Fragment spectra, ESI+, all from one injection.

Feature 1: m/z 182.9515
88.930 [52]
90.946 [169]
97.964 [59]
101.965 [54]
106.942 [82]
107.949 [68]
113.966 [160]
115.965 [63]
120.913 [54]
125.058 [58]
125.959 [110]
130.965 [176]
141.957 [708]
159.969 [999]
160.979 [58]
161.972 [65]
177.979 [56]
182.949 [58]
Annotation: Reads as inorganic or metal-containing ion. Confidence 0.80. Elutes at 246 s.

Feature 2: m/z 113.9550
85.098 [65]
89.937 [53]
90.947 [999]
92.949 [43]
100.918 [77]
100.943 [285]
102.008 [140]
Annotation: Reads as inorganic or metal-containing ion. Confidence 0.65. Elutes at 260 s.

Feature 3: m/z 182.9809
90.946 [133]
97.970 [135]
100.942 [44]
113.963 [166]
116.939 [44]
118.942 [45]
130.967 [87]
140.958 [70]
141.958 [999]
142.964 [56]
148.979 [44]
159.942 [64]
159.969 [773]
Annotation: Reads as inorganic or metal-containing ion. Confidence 0.80. Elutes at 397 s.

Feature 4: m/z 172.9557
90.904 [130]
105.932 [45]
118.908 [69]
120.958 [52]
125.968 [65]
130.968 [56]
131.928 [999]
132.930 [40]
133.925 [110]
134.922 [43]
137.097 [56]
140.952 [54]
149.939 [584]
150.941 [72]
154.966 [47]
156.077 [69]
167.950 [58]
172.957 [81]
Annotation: Reads as inorganic or metal-containing ion. Confidence 0.80. Elutes at 412 s.

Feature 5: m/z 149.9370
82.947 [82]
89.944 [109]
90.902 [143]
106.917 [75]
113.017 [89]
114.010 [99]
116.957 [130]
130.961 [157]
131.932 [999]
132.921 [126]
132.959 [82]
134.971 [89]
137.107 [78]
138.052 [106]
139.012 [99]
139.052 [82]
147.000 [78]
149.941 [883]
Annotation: Reads as inorganic or metal-containing ion. Confidence 0.65. Elutes at 387 s.

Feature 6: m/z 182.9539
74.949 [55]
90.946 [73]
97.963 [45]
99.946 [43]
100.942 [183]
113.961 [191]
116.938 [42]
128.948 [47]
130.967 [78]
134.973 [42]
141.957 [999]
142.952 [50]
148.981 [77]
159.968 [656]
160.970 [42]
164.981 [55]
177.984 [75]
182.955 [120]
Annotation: Reads as inorganic or metal-containing ion. Confidence 0.65. Elutes at 293 s.

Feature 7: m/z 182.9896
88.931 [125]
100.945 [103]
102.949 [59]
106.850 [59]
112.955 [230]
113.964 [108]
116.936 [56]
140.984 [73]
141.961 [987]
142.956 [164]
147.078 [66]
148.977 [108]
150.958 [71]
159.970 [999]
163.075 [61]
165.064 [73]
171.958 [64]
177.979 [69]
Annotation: Reads as inorganic or metal-containing ion. Confidence 0.65. Elutes at 270 s.

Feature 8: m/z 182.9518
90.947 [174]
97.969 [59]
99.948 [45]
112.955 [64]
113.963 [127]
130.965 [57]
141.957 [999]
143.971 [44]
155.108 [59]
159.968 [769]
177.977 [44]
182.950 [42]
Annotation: Reads as inorganic or metal-containing ion. Confidence 0.80. Elutes at 354 s.

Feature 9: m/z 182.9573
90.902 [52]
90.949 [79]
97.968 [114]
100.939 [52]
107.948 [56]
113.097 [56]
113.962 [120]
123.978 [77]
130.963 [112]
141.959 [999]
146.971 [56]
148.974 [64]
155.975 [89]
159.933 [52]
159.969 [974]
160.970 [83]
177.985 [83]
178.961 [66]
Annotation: Reads as inorganic or metal-containing ion. Confidence 0.80. Elutes at 280 s.

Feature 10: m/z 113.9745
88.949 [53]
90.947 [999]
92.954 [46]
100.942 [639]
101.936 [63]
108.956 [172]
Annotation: Reads as inorganic or metal-containing ion. Confidence 0.80. Elutes at 381 s.

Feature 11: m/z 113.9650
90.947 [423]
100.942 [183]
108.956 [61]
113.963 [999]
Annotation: Probably not a sample metabolite as such: iron adduct ion, FeC2H4NO+. Confidence 0.96. Elutes at 380 s.

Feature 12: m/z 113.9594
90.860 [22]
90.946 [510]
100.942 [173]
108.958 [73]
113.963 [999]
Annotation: Reads as inorganic or metal-containing ion. Confidence 0.80. Elutes at 304 s.

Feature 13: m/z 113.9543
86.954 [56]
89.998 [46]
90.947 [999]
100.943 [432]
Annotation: Reads as inorganic or metal-containing ion. Confidence 0.80. Elutes at 333 s.

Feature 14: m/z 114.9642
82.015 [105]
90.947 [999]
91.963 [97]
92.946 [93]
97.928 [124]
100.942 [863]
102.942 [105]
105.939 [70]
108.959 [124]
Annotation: Reads as inorganic or metal-containing ion. Confidence 0.80. Elutes at 362 s.

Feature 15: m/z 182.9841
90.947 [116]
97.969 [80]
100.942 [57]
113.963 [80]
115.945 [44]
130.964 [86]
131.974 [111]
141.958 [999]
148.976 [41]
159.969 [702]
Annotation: Reads as inorganic or metal-containing ion. Confidence 0.80. Elutes at 427 s.

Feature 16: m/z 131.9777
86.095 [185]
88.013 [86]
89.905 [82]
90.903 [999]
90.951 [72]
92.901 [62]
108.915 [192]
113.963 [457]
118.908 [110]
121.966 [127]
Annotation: Reads as inorganic or metal-containing ion. Confidence 0.65. Elutes at 434 s.

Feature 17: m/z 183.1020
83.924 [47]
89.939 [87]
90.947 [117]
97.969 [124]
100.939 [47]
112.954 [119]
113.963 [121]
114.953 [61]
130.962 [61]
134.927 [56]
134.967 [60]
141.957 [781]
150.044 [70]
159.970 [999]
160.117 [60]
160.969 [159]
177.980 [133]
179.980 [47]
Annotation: Reads as inorganic or metal-containing ion. Confidence 0.80. Elutes at 387 s.

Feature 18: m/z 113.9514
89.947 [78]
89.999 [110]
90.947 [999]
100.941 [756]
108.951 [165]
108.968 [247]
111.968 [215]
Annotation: Probably not a sample metabolite as such: iron adduct ion, FeCH2N2O+. Confidence 0.92. Elutes at 339 s.

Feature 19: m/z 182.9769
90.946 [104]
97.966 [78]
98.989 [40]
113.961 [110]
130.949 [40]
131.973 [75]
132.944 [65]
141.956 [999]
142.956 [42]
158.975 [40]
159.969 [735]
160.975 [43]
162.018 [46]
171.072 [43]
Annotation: Reads as inorganic or metal-containing ion. Confidence 0.80. Elutes at 306 s.

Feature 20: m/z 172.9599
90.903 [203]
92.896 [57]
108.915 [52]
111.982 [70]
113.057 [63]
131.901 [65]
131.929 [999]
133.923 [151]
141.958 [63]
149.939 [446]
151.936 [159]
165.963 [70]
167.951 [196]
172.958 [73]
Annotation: Reads as inorganic or metal-containing ion. Confidence 0.80. Elutes at 417 s.

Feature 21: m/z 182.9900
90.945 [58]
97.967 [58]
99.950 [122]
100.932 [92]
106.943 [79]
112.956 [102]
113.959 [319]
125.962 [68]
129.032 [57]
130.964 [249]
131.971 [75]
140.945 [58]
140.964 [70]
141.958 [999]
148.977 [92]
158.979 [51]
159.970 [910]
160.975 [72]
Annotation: Reads as inorganic or metal-containing ion. Confidence 0.65. Elutes at 301 s.

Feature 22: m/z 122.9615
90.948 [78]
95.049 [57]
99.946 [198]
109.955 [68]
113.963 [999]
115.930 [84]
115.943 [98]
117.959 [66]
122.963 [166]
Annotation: Reads as inorganic or metal-containing ion. Confidence 0.80. Elutes at 264 s.

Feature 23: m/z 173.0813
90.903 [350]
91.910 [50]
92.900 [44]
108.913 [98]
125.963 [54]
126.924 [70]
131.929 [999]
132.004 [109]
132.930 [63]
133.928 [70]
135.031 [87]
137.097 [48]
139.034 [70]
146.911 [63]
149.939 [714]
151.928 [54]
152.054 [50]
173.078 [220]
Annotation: Reads as inorganic or metal-containing ion. Confidence 0.80. Elutes at 384 s.

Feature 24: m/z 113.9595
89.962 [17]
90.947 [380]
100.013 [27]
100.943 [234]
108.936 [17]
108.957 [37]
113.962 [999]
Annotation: Reads as inorganic or metal-containing ion. Confidence 0.80. Elutes at 340 s.

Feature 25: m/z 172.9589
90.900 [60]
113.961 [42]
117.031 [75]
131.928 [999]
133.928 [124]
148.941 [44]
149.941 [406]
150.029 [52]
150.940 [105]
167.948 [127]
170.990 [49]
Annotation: Reads as inorganic or metal-containing ion. Confidence 0.80. Elutes at 361 s.

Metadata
Sample: blank or medium control
